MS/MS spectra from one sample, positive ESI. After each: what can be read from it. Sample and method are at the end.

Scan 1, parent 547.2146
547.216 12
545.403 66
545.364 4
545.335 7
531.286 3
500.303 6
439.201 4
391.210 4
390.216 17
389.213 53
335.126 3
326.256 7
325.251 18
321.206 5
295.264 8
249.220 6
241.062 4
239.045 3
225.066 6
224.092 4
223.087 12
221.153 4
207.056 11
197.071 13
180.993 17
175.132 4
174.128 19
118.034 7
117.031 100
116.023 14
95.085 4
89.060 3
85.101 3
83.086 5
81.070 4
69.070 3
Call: Ion C27H40NaO6S2+, likely [M+Na]+ of C27H40O6S2; structure open. A better scan would help confirm this. Retention time: 30.2 min.
Candidates for C27H40O6S2 [M+Na]+, with the chance of each: diphenyl pentadecane-1,1-disulfonate, CCCCCCCCCCCCCCC(S(=O)(=O)Oc1ccccc1)S(=O)(=O)Oc1ccccc1: 0.39; not listed: 0.61

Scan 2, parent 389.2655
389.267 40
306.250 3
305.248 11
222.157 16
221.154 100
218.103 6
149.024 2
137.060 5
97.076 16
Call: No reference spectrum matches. Candidate ion formulas, none certain: C20H33N6O2+ (score 0.12, explains 78%). Fragments with one fitting formula: 97.076 C5H9N2+. Retention time: 30.2 min.

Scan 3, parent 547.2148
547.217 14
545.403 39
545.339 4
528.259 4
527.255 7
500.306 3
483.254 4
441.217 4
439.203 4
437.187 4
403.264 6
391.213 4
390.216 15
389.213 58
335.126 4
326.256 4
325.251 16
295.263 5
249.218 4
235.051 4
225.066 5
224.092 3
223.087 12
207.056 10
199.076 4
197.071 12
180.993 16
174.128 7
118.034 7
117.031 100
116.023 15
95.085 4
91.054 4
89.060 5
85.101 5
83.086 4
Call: Ion C27H40NaO6S2+, likely [M+Na]+ of C27H40O6S2; structure open. A better scan would help confirm this. Retention time: 30.2 min.
Candidates for C27H40O6S2 [M+Na]+, with the chance of each: diphenyl pentadecane-1,1-disulfonate, CCCCCCCCCCCCCCC(S(=O)(=O)Oc1ccccc1)S(=O)(=O)Oc1ccccc1: 0.39; not listed: 0.61

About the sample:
Organism or sample type: Pseudomonas aurantiaca
Instrument: maXis
Preparation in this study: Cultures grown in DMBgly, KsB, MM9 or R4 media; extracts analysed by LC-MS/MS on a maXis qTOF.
Run details: medium: KsB; strain: PB-St2
Study: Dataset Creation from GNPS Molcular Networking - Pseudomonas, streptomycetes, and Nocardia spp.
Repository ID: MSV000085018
